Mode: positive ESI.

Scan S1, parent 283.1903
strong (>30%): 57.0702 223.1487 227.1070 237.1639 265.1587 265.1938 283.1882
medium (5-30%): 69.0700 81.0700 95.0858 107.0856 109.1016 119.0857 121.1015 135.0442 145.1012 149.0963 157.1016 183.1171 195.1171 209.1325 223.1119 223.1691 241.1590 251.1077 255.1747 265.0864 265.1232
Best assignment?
Ion formula probably C16H27O4+. A better scan would help confirm this. Retention time: 1088 s.

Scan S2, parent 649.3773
strong (>30%): 577.3566 649.3751 [precursor]
medium (5-30%): 505.3352 [C24H50NaO9+]
weak (<5%): 617.3887
Which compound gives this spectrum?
Likely formula C30H58O13 ([M+Na]+, ion C30H58NaO13+). Likely class: Carboxylic acids and derivatives. A better scan would help confirm this. Estimated probability 0.78. Retention time: 1089 s.

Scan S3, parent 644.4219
strong (>30%): 59.0494 [C3H7O+] 131.0705 [C6H11O3+]
medium (5-30%): 103.0755 [C5H11O2+] 117.0912 [C6H13O2+]
weak (<5%): 57.0337 73.0286 85.0649 87.0442 89.0599 [C4H9O2+] 99.0807 115.0755 133.0862 175.1331 189.1124
Identity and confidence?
Likely formula C30H58O13 ([M+NH4]+, ion C30H62NO13+). Estimated probability 0.89. Retention time: 1089 s.

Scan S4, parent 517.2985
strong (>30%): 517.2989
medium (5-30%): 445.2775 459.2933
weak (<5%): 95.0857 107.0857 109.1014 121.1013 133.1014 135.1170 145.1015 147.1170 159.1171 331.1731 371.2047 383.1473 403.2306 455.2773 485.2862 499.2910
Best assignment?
Tentative formulas, best first: C30H45O5S+ (score 0.64, explains 87%). If C30H45O5S+: assigned ions: 499.2910 C30H43O4S+, 459.2933 C28H43O3S+, 445.2775 C27H41O3S+, 403.2306 C24H35O3S+, 371.2047 C23H31O2S+, 331.1731 C20H27O2S+, 159.1171 C12H15+, 147.1170 C11H15+, 145.1015 C11H13+, 135.1170 C10H15+, 133.1014 C10H13+, 121.1013 C9H13+, 109.1014 C8H13+, 107.0857 C8H11+, 95.0857 C7H11+. Retention time: 1090 s.

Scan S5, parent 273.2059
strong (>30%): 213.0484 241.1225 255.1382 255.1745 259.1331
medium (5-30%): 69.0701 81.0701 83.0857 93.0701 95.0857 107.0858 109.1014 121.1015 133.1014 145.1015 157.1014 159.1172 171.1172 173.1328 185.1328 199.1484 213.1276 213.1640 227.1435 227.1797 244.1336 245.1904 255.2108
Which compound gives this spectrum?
By mass alone: 109.1014 C8H13+, 95.0857 C7H11+, 83.0857 C6H11+, 81.0701 C6H9+, 69.0701 C5H9+. Retention time: 1090 s.

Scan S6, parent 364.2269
strong (>30%): 244.1334 [C15H18NO2+] 258.1489 [C16H20NO2+] 273.1724 [C17H23NO2+•] 308.1646 [C20H22NO2+ (C4H8 lost)] 364.2275 [precursor]
medium (5-30%): 217.1099 277.1779
weak (<5%): 69.0700 81.0700 107.0857 109.1014 119.0855 132.0810 139.0368 202.0870 230.1175 272.1639 276.1384 292.1332 307.1569 332.2016 333.1858 346.1808 346.2095 346.2391
What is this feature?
Likely formula C24H29NO2 ([M+H]+, ion C24H30NO2+). Estimated probability 0.76. Retention time: 1091 s.

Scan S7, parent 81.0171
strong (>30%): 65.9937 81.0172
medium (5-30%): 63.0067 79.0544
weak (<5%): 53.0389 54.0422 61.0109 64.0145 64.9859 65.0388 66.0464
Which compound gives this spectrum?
Precursor loses H2O to 63.0067. Retention time: 1092 s.

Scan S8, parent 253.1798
strong (>30%): 81.0701 [C6H9+] 95.0857 [C7H11+] 98.9844 107.0857 [C8H11+] 109.1014 [C8H13+] 121.1014 [C9H13+] 133.1014 [C10H13+] 135.1169 [C10H15+] 183.1170 [C14H15+ (CH10O3 lost)] 197.1328 207.1171 211.1119 211.1484 235.0757 235.1119 235.1485 235.1694 [C15H23O2+ (H2O lost)] 253.1796 [precursor]
medium (5-30%): 69.0700 [C5H9+] 123.1171 [C9H15+] 147.1170 [C11H15+] 161.1327 [C12H17+ (C3H8O3 lost)] 171.1170 [C13H15+ (C2H10O3 lost)] 189.1642 [C14H21+ (CH2O2 + H2O lost)] 207.1743 [C14H23O+ (CH2O2 lost)] 209.1326 225.1278 225.1636
Best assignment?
Likely formula C15H24O3 ([M+H]+, ion C15H25O3+). Estimated probability 0.84. Retention time: 1092 s.

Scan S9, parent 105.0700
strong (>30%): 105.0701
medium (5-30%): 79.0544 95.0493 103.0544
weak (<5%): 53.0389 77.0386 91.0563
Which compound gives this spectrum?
The ion is C8H9+. Retention time: 1093 s.

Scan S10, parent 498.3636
strong (>30%): 69.0701 [C5H9+] 115.0756 [C6H11O2+]
medium (5-30%): 57.0338 [C3H5O+] 59.0494 [C3H7O+] 83.0857 [C6H11+] 87.0806 [C5H11O+] 89.0598 [C4H9O2+] 117.0913 [C6H13O2+] 125.0963 [C8H13O+] 129.0911 [C7H13O2+] 133.0862 [C6H13O3+] 143.1069 [C8H15O2+] 147.1019 [C7H15O3+] 155.1069 [C9H15O2+] 173.1175 [C9H17O3+]
weak (<5%): 73.0286 81.0701 87.0443 95.0858 97.0650 97.1012 [C7H13+] 103.0392 103.0756 109.1013 169.1227 183.1385 231.1594 480.2773
Identity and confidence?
Ion formula probably C24H52NO9+. The call may need more than this one scan. Estimated probability 0.79. Retention time: 1093 s.

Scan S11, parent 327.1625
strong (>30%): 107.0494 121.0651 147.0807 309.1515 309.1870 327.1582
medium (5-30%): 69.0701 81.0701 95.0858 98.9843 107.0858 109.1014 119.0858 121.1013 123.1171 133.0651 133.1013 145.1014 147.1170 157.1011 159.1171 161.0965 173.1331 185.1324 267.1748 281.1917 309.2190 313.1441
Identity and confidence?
Precursor loses H2O to 309.1515. By mass alone: 173.1331 C13H17+, 159.1171 C12H15+, 157.1011 C12H13+, 147.1170 C11H15+, 145.1014 C11H13+, 133.1013 C10H13+, 123.1171 C9H15+, 121.1013 C9H13+, 121.0651 C8H9O+, 119.0858 C9H11+, 109.1014 C8H13+, 107.0858 C8H11+, 107.0494 C7H7O+, 95.0858 C7H11+, 81.0701 C6H9+, 69.0701 C5H9+. Retention time: 1094 s.

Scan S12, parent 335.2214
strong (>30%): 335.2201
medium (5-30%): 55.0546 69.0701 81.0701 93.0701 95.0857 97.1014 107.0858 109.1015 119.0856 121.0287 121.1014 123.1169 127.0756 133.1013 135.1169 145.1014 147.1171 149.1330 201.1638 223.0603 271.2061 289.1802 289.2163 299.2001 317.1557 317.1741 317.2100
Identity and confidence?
Precursor loses 2 H2O to 299.2001, CH2O2 to 289.2163, C2H6O to 289.1802, CH2O2 + H2O to 271.2061. By mass alone: 149.1330 C11H17+, 147.1171 C11H15+, 145.1014 C11H13+, 135.1169 C10H15+, 133.1013 C10H13+, 127.0756 C7H11O2+, 123.1169 C9H15+, 121.1014 C9H13+, 119.0856 C9H11+, 109.1015 C8H13+, 107.0858 C8H11+, 97.1014 C7H13+, 95.0857 C7H11+, 93.0701 C7H9+, 81.0701 C6H9+, 69.0701 C5H9+, 55.0546 C4H7+. Retention time: 1094 s.

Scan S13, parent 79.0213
strong (>30%): 63.9979 79.0212 [precursor]
medium (5-30%): 61.0108 [C2H5S+ (H2O lost)] 62.0187
weak (<5%): 62.9901
What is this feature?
[M+H]+ of C2H6OS: Dimethyl sulfoxide, C[S+](C)[O-]. Estimated probability 0.90. Retention time: 1095 s.
Structure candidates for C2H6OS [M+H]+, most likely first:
  Dimethyl sulfoxide, C[S+](C)[O-] 0.90
  none of these 0.10

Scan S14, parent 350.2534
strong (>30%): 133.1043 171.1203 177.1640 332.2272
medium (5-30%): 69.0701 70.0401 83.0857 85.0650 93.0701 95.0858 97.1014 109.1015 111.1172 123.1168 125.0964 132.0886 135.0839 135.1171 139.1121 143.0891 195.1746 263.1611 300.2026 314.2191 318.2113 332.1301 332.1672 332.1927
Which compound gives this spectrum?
By mass alone: 139.1121 C9H15O+, 135.1171 C10H15+, 125.0964 C8H13O+, 123.1168 C9H15+, 111.1172 C8H15+, 109.1015 C8H13+, 97.1014 C7H13+, 95.0858 C7H11+, 93.0701 C7H9+, 85.0650 C5H9O+, 83.0857 C6H11+, 70.0401 C2H4N3+, 69.0701 C5H9+. Retention time: 1096 s.

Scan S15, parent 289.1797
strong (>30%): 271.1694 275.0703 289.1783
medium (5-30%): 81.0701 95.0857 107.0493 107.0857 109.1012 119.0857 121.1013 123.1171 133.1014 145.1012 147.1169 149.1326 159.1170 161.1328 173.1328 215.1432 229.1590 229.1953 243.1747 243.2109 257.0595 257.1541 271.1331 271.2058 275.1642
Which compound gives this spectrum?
Precursor loses H2O to 271.1694, CH4O to 257.1541, CH2O2 to 243.1747, C2H4O2 to 229.1590. By mass alone: 173.1328 C13H17+, 161.1328 C12H17+, 159.1170 C12H15+, 149.1326 C11H17+, 147.1169 C11H15+, 145.1012 C11H13+, 133.1014 C10H13+, 123.1171 C9H15+, 121.1013 C9H13+, 119.0857 C9H11+, 109.1012 C8H13+, 107.0857 C8H11+, 107.0493 C7H7O+, 95.0857 C7H11+, 81.0701 C6H9+. Retention time: 1096 s.

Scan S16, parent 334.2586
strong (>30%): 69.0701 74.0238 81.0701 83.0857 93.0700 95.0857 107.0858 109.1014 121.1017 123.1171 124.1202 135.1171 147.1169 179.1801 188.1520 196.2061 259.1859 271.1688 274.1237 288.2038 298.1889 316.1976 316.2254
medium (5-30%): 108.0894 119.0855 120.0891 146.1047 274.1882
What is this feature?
By mass alone: 123.1171 C9H15+, 121.1017 C9H13+, 119.0855 C9H11+, 109.1014 C8H13+, 107.0858 C8H11+, 95.0857 C7H11+, 93.0700 C7H9+, 83.0857 C6H11+, 81.0701 C6H9+, 74.0238 C2H4NO2+, 69.0701 C5H9+. Retention time: 1097 s.

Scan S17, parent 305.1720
strong (>30%): 305.1717 [precursor]
medium (5-30%): 81.0700 [C6H9+] 95.0857 [C7H11+] 107.0857 [C8H11+] 109.1012 [C8H13+] 121.1013 [C9H13+] 123.1169 [C9H15+] 135.1170 [C10H15+] 147.1169 [C11H15+] 259.2053 287.1624 [C16H24NaO3+ (H2O lost)] 287.2006
weak (<5%): 69.0700 [C5H9+] 93.0700 [C7H9+] 119.0858 [C9H11+] 123.0806 [C8H11O+] 133.1013 [C10H13+] 137.0964 [C9H13O+] 145.1012 [C11H13+] 149.1326 [C11H17+] 159.1170 [C12H15+] 161.1327 [C12H17+] 163.1120 [C11H15O+] 173.1325 [C13H17+] 241.1949 245.1902 269.1902 273.1472 [C15H22NaO3+ (CH4O lost)]
Which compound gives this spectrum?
The ion is C16H26NaO4+. Another ion of the same compound would help confirm this. Estimated probability 0.94. Retention time: 1098 s.

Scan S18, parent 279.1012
strong (>30%): 195.0807 [C14H11O+ (C4H4O2 lost)] 223.0756 [C15H11O2+ (C3H4O lost)]
medium (5-30%): 69.0701 81.0700 [C6H9+] 95.0857 107.0856 109.1013 119.0857 121.1013 123.0806 123.1170 133.1013 149.1326 167.0858 [C13H11+] 179.0858 [C14H11+] 201.1642 219.1746 233.0600 [C16H9O2+ (C2H6O lost)] 233.1330 233.1906 243.1747 247.1323 247.1689 251.0705 [C16H11O3+ (C2H4 lost)] 251.1429 261.1473 261.1856 279.1012 [precursor]
What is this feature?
Likely formula C18H14O3 ([M+H]+, ion C18H15O3+). A better scan would help confirm this. Estimated probability 0.74. Retention time: 1099 s.
Structure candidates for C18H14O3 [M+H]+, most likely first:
  2-ethoxy-3-phenylnaphthalene-1,4-dione, CCOC1=C(c2ccccc2)C(=O)c2ccccc2C1=O 0.25
  2-ethoxy-6-phenylnaphthalene-1,4-dione, CCOC1=CC(=O)c2cc(-c3ccccc3)ccc2C1=O 0.04
  none of these 0.71

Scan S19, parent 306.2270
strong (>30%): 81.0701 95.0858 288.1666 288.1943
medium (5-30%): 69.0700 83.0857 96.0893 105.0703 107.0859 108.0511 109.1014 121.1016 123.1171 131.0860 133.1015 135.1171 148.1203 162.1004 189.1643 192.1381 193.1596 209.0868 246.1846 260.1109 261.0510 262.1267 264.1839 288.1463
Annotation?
By mass alone: 135.1171 C10H15+, 133.1015 C10H13+, 131.0860 C10H11+, 123.1171 C9H15+, 121.1016 C9H13+, 109.1014 C8H13+, 107.0859 C8H11+, 105.0703 C8H9+, 95.0858 C7H11+, 83.0857 C6H11+, 81.0701 C6H9+, 69.0700 C5H9+. Retention time: 1101 s.

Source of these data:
Acquired on: Q Exactive HF
Preparation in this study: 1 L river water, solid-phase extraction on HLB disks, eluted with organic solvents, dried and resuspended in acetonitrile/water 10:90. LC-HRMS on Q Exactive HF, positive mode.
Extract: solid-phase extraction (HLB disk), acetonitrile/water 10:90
Setting: river, Luxembourg monitoring
Method: LC-HRMS Q Exactive HF, positive mode
Material: river surface water
Title: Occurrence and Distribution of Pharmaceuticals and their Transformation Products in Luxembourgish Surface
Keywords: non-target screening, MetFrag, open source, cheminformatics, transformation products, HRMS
